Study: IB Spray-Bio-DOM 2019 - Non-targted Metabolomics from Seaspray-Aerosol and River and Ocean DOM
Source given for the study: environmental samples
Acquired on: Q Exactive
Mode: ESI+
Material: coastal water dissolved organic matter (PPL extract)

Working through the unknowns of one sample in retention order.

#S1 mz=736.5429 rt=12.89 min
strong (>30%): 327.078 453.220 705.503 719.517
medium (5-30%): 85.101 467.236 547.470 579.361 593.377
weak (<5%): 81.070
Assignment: Tentative composition C46H75NO4P+. This ion alone may not settle the call.
Assigned peaks: 81.070 C6H9+ | 85.101 C6H13+ | 327.078 C18H16O4P+ | 453.220 C27H34O4P+ | 467.236 C28H36O4P+ | 579.361 C36H52O4P+ | 593.377 C37H54O4P+ | 705.503 C45H70O4P+ (CH5N lost) | 719.517 C46H72O4P+ (NH3 lost)

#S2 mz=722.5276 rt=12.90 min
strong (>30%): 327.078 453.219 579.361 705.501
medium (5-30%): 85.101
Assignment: Tentative composition C45H73NO4P+.
Ranked candidates for C45H69O4P [M+NH4]+: 20% tris(4-nonylphenyl) phosphate, CCCCCCCCCc1ccc(OP(=O)(Oc2ccc(CCCCCCCCC)cc2)Oc2ccc(CCCCCCCCC)cc2)cc1 | 5% tris(2-nonylphenyl) phosphate, CCCCCCCCCc1ccccc1OP(=O)(Oc1ccccc1CCCCCCCCC)Oc1ccccc1CCCCCCCCC | 3% (3-nonylphenyl) bis(4-nonylphenyl) phosphate, CCCCCCCCCc1ccc(OP(=O)(Oc2ccc(CCCCCCCCC)cc2)Oc2cccc(CCCCCCCCC)c2)cc1 | 3% CC(C)CCCCCCc1ccc(OP(=O)(Oc2ccc(CCCCCCC(C)C)cc2)Oc2ccc(CCCCCCC(C)C)cc2)cc1 (in silico) | 69% none of these
Assigned peaks: 85.101 C6H13+ | 327.078 C18H16O4P+ | 453.219 C27H34O4P+ | 579.361 C36H52O4P+ | 705.501 C45H70O4P+ (NH3 lost)

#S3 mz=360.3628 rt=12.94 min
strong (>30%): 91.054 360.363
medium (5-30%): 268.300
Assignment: Cetalkonium, CCCCCCCCCCCCCCCC[N+](C)(C)Cc1ccccc1 or a close isomer (C25H46N, [M]+). Class: Benzene and substituted derivatives.
Ranked candidates for C25H46N [M]+: 97% Cetalkonium, CCCCCCCCCCCCCCCC[N+](C)(C)Cc1ccccc1 | 3% none of these
Assigned peaks: 91.054 C7H7+ | 268.300 C18H38N+ (C7H8 lost) | 360.363 precursor

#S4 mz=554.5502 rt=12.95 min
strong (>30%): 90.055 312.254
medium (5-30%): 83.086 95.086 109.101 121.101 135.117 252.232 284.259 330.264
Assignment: Tentative composition C35H72NO3+. This scan alone may not settle the call.
Assigned peaks: 83.086 C6H11+ | 90.055 C3H8NO2+ | 95.086 C7H11+ | 109.101 C8H13+ | 121.101 C9H13+ | 135.117 C10H15+ | 252.232 C16H30NO+ | 284.259 C17H34NO2+

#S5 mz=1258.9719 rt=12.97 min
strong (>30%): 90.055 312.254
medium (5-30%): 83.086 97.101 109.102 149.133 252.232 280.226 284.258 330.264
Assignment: By mass alone: 149.133 C11H17+, 109.102 C8H13+, 97.101 C7H13+, 90.055 C3H8NO2+, 83.086 C6H11+.

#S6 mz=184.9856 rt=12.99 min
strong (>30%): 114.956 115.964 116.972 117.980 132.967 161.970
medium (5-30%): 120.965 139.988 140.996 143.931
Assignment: Reads as inorganic or metal-containing ion.

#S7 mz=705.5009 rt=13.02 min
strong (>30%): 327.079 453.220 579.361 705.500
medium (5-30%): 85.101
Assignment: Tentative composition C45H70O4P+.
Ranked candidates for C45H69O4P [M+H]+: 9% tris(2-nonylphenyl) phosphate, CCCCCCCCCc1ccccc1OP(=O)(Oc1ccccc1CCCCCCCCC)Oc1ccccc1CCCCCCCCC | 7% tris[2-(7-methyloctyl)phenyl] phosphate, CC(C)CCCCCCc1ccccc1OP(=O)(Oc1ccccc1CCCCCCC(C)C)Oc1ccccc1CCCCCCC(C)C | 7% tris(4-nonylphenyl) phosphate, CCCCCCCCCc1ccc(OP(=O)(Oc2ccc(CCCCCCCCC)cc2)Oc2ccc(CCCCCCCCC)cc2)cc1 | 4% CCCCCCC(C)(C)c1ccc(OP(=O)(Oc2ccc(C(C)(C)CCCCCC)cc2)Oc2ccc(C(C)(C)CCCCCC)cc2)cc1 (in silico) | 73% none of these
Assigned peaks: 85.101 C6H13+ | 327.079 C18H16O4P+ | 453.220 C27H34O4P+ | 579.361 C36H52O4P+ | 705.500 precursor

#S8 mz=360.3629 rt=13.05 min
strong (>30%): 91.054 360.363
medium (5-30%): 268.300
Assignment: Cetalkonium, CCCCCCCCCCCCCCCC[N+](C)(C)Cc1ccccc1 or a close isomer (C25H46N, [M]+).
Ranked candidates for C25H46N [M]+: 97% Cetalkonium, CCCCCCCCCCCCCCCC[N+](C)(C)Cc1ccccc1 | 3% none of these
Assigned peaks: 91.054 C7H7+ | 268.300 C18H38N+ (C7H8 lost) | 360.363 precursor
